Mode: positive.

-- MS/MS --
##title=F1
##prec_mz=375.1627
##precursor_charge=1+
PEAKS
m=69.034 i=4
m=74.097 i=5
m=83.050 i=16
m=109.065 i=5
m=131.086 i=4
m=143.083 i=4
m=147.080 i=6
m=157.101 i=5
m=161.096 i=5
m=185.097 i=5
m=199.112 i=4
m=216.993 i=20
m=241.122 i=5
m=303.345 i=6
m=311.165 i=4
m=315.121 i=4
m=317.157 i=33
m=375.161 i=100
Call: C15H28NaO9+; most likely C15H28O9 as [M+Na]+. No structure assigned. This ion alone may not settle the call. RT 250 s.
Peak assignments: 375.161: C15H28NaO9+ precursor | 317.157: C13H26NaO7+ loss of C2H2O2 | 199.112: C14H15O+ | 185.097: C13H13O+ | 161.096: C11H13O+ | 157.101: C12H13+ | 131.086: C10H11+ | 109.065: C7H9O+ | 83.050: C5H7O+ | 69.034: C4H5O+

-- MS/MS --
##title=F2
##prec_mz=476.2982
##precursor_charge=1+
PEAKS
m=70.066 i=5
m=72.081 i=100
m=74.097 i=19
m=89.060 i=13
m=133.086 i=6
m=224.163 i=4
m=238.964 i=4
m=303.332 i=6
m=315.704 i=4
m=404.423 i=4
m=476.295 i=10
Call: By mass alone: 133.086 C6H13O3+, 89.060 C4H9O2+, 72.081 C4H10N+. RT 251 s.

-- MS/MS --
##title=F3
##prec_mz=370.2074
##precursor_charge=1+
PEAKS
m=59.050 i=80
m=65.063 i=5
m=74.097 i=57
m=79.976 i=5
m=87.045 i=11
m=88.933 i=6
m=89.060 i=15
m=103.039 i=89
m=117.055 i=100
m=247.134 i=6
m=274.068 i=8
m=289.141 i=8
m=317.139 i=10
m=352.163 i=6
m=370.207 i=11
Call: Ion formula probably C15H32NO9+. Class: Carboxylic acids and derivatives. RT 252 s.
Peak assignments: 370.207: C15H32NO9+ precursor | 117.055: C5H9O3+ | 103.039: C4H7O3+ | 89.060: C4H9O2+ | 87.045: C4H7O2+ | 59.050: C3H7O+

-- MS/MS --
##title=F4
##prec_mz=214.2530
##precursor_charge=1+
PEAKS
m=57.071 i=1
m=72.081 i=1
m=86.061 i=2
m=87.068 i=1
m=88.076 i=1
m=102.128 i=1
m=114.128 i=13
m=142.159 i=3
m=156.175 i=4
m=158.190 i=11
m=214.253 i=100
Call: Likely tributyl(ethyl)azanium, CCCC[N+](CC)(CCCC)CCCC (C14H32N, [M]+). Class: Organonitrogen compounds. RT 252 s.
Peak assignments: 214.253: C14H32N+ precursor | 158.190: C10H24N+ loss of C4H8 | 156.175: C10H22N+ loss of C4H10 | 142.159: C9H20N+ loss of C5H12 | 114.128: C7H16N+ | 102.128: C6H16N+ | 72.081: C4H10N+ | 57.071: C4H9+ from *CCCC
Ranked candidates for C14H32N [M]+: tributyl(ethyl)azanium, CCCC[N+](CC)(CCCC)CCCC (0.72) | none of these (0.28)

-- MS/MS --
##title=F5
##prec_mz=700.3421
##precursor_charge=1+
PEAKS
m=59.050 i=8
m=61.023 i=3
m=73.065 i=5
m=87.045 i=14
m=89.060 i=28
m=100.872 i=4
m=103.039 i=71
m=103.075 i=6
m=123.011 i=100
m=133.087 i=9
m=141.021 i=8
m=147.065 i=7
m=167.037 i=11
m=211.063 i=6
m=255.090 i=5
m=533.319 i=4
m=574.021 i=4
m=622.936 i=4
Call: By mass alone: 103.075 C5H11O2+, 103.039 C4H7O3+, 89.060 C4H9O2+, 87.045 C4H7O2+. Possible markers: 89.060 (polyethylene glycol unit). RT 254 s.

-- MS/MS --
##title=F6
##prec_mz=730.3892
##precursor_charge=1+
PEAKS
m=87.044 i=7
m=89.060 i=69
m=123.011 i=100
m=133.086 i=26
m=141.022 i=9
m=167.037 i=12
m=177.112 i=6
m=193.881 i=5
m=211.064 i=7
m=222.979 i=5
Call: By mass alone: 133.086 C6H13O3+, 89.060 C4H9O2+, 87.044 C4H7O2+. Possible markers: 133.086 (polyethylene glycol unit), 89.060 (polyethylene glycol unit). RT 255 s.

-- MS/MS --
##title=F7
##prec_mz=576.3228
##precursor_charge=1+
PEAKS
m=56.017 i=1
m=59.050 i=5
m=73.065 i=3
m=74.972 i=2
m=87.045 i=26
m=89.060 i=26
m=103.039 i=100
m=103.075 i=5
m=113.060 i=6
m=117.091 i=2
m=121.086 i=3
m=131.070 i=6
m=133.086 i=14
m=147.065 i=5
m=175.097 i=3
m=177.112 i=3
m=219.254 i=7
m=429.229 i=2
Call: C24H50NO14+; most likely C24H46O14 as [M+NH4]+. No structure assigned. Class: Carboxylic acids and derivatives. RT 256 s.
Peak assignments: 147.065: C6H11O4+ | 133.086: C6H13O3+ | 131.070: C6H11O3+ | 113.060: C6H9O2+ | 103.075: C5H11O2+ | 103.039: C4H7O3+ | 89.060: C4H9O2+ | 87.045: C4H7O2+ | 59.050: C3H7O+
Ranked candidates for C24H46O14 [M+NH4]+: COC(=O)CCOCCOCCOCCOCCOCCOCCOCCOCCOCCOCC(=O)O (0.27) | O=CCOCCOCCOCCOCCOCCOCCOCCOCCOCCOCCOCC(=O)O (0.14) | CC(=O)OCCOCCOCCOCCOCCOCCOCCOCCOCCOCCOCC(=O)O (0.14) | COC(=O)COCCOCCOCCOCCOCCOCCOCCOCCOCCOCC(=O)OC (0.04) | none of these (0.41)

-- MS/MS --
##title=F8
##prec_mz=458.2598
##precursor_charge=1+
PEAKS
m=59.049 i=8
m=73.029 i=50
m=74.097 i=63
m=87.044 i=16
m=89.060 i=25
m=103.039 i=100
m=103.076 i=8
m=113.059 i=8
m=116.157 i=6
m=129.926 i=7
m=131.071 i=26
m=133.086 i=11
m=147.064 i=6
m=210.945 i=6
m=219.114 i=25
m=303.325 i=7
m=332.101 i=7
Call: Ion formula probably C19H40NO11+. Class: Carboxylic acids and derivatives. RT 257 s.
Peak assignments: 147.064: C6H11O4+ | 133.086: C6H13O3+ | 131.071: C6H11O3+ | 113.059: C6H9O2+ | 103.076: C5H11O2+ | 103.039: C4H7O3+ | 89.060: C4H9O2+ | 87.044: C4H7O2+ | 73.029: C3H5O2+ | 59.049: C3H7O+

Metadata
Source given for the study: environmental samples
MS platform: Q Exactive HF
Preparation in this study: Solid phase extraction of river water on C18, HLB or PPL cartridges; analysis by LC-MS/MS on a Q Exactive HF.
Extract: PPL solid phase extraction
Material: river water dissolved organic matter
Data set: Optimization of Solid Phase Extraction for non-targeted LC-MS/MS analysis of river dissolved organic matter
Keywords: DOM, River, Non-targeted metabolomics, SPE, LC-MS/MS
